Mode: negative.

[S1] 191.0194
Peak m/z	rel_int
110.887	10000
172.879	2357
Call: Best ion formula, uncertain: C6H7O7-. A better scan would help confirm this. Some main peaks are unassigned, so the spectrum may be mixed. The spectrum may be mixed. Observed at 907 s. Energy setting: 35.

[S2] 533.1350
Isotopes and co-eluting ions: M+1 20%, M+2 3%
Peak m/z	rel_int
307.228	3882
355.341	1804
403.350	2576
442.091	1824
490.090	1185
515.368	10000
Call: Best ion formula, uncertain: C18H29O18-. A better scan would help confirm this. Some main peaks are unassigned, so the spectrum may be mixed. Observed at 907 s. Energy setting: 35.

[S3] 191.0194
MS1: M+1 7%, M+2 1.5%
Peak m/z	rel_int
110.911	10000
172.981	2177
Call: Best ion formula, uncertain: C6H7O7-. A better scan would help confirm this. Some main peaks are unassigned, so the spectrum may be mixed. Observed at 909 s. Energy setting: 35.

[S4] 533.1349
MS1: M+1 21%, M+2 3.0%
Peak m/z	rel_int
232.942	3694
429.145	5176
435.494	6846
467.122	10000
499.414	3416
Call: Best ion formula, uncertain: C18H29O18-. A better scan would help confirm this. Observed at 909 s. Energy setting: 35.

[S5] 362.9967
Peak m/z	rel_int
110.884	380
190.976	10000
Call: Reads as inorganic or metal-containing ion. Observed at 926 s. Energy setting: 35.

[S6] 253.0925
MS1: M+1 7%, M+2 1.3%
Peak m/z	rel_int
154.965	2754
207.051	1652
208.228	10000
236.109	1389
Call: Best ion formula, uncertain: C9H17O8-. Some main peaks are unassigned, so the spectrum may be mixed. Observed at 927 s. Energy setting: 35.

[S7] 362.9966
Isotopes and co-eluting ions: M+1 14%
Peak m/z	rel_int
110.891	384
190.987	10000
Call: Reads as inorganic or metal-containing ion. Observed at 927 s. Energy setting: 35.

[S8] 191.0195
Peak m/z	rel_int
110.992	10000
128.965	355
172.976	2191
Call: Best ion formula, uncertain: C6H7O7-. A better scan would help confirm this. The spectrum may be mixed. Observed at 929 s. Energy setting: 35.

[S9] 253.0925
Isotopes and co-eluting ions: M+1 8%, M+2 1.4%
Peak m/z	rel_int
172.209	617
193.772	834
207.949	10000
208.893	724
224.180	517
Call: Best ion formula, uncertain: C9H17O8-. A better scan would help confirm this. Some main peaks are unassigned, so the spectrum may be mixed. Observed at 932 s. Energy setting: 35.

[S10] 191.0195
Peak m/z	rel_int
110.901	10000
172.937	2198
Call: Best ion formula, uncertain: C6H7O7-. A better scan would help confirm this. Some main peaks are unassigned, so the spectrum may be mixed. The spectrum may be mixed. Observed at 933 s. Energy setting: 35.

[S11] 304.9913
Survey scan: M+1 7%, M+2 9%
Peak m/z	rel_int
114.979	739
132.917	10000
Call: Reads as inorganic or metal-containing ion. Observed at 938 s. Energy setting: 35.

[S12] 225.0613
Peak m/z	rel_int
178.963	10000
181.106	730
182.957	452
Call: Best ion formula, uncertain: C7H13O8-. Another ion of the same compound would help confirm this. Some main peaks are unassigned, so the spectrum may be mixed. The spectrum may be mixed. Observed at 943 s. Energy setting: 35.

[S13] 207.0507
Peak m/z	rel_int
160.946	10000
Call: Best ion formula, uncertain: C7H11O7-. A better scan would help confirm this. Some main peaks are unassigned, so the spectrum may be mixed. Observed at 945 s. Energy setting: 35.

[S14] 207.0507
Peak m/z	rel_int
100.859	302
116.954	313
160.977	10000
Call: Best ion formula, uncertain: C7H11O7-. A better scan would help confirm this. Some main peaks are unassigned, so the spectrum may be mixed. Observed at 948 s. Energy setting: 35.

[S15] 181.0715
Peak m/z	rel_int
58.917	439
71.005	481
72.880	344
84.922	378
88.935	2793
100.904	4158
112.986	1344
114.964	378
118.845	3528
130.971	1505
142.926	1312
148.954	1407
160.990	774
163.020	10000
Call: Best ion formula, uncertain: C6H13O6-. A better scan would help confirm this. Some main peaks are unassigned, so the spectrum may be mixed. The spectrum may be mixed. Observed at 950 s. Energy setting: 35.

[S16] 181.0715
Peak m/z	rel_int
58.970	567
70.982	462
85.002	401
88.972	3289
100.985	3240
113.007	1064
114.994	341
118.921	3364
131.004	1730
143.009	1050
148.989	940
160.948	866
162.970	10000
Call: Best ion formula, uncertain: C6H13O6-. A better scan would help confirm this. Some main peaks are unassigned, so the spectrum may be mixed. The spectrum may be mixed. Observed at 952 s. Energy setting: 35.

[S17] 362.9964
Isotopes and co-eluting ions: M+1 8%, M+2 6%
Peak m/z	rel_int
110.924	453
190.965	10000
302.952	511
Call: Reads as inorganic or metal-containing ion. Observed at 954 s. Energy setting: 35.

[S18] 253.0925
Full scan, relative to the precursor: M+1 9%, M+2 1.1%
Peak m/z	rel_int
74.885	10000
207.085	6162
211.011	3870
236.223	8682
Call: Best ion formula, uncertain: C9H17O8-. Some main peaks are unassigned, so the spectrum may be mixed. Observed at 956 s. Energy setting: 35.

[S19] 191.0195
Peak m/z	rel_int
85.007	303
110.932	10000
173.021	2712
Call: Reads as inorganic or metal-containing ion. The spectrum may be mixed. Observed at 956 s. Energy setting: 35.

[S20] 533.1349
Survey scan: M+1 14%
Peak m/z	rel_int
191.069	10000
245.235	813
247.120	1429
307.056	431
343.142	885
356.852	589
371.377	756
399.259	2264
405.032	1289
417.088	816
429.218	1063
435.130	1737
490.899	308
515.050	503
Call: Candidate ion formulas, none certain: C23H25N4O9S- (61% of fragment height). Observed at 957 s. Energy setting: 35.

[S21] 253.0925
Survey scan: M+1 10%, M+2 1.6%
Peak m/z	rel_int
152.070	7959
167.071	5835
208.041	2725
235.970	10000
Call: Best ion formula, uncertain: C9H17O8-. A better scan would help confirm this. Observed at 958 s. Energy setting: 35.

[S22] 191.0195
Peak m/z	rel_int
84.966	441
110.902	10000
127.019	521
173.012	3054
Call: Best ion formula, uncertain: C6H7O7-. Some main peaks are unassigned, so the spectrum may be mixed. Observed at 959 s. Energy setting: 35.

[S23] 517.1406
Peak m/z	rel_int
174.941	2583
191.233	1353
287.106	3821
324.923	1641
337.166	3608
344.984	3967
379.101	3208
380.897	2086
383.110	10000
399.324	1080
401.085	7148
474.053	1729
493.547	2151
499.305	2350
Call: Candidate ion formulas, none certain: C19H25N4O13- (52% of fragment height). The spectrum may be mixed. Observed at 961 s. Energy setting: 35.

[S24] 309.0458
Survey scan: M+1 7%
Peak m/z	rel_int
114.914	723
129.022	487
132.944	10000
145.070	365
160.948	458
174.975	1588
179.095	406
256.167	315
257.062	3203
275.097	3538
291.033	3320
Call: Reads as inorganic or metal-containing ion. A better scan would help confirm this. Observed at 963 s. Energy setting: 35.

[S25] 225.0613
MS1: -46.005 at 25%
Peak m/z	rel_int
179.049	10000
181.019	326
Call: Best ion formula, uncertain: C7H13O8-. A better scan would help confirm this. Some main peaks are unassigned, so the spectrum may be mixed. Observed at 964 s. Energy setting: 35.

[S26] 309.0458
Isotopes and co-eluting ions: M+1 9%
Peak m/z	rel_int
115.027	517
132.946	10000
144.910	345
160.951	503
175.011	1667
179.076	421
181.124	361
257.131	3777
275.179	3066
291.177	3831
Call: Reads as inorganic or metal-containing ion. A better scan would help confirm this. Observed at 965 s. Energy setting: 35.

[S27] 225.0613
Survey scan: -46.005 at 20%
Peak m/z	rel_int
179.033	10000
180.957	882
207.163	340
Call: Best ion formula, uncertain: C7H13O8-. A better scan would help confirm this. Some main peaks are unassigned, so the spectrum may be mixed. Observed at 968 s. Energy setting: 35.

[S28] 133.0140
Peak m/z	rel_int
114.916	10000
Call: Best ion formula, uncertain: C4H5O5-. Some main peaks are unassigned, so the spectrum may be mixed. Observed at 977 s. Energy setting: 35.

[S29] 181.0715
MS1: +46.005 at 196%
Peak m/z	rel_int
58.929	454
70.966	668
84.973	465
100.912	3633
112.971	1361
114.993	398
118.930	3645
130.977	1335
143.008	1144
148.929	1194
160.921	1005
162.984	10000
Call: Best ion formula, uncertain: C6H13O6-. A better scan would help confirm this. Some main peaks are unassigned, so the spectrum may be mixed. Observed at 978 s. Energy setting: 35.

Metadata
Listed for the study as a whole: Petroselinum crispum, blank sample
Acquired on: LTQ-FT (Thermo Fisher Scientific)
Run details: cultivar: Paramount; treatment: cultivation shelf grown, 15N labeled; tissue: shoot
Title: LC-MS analysis of parsley
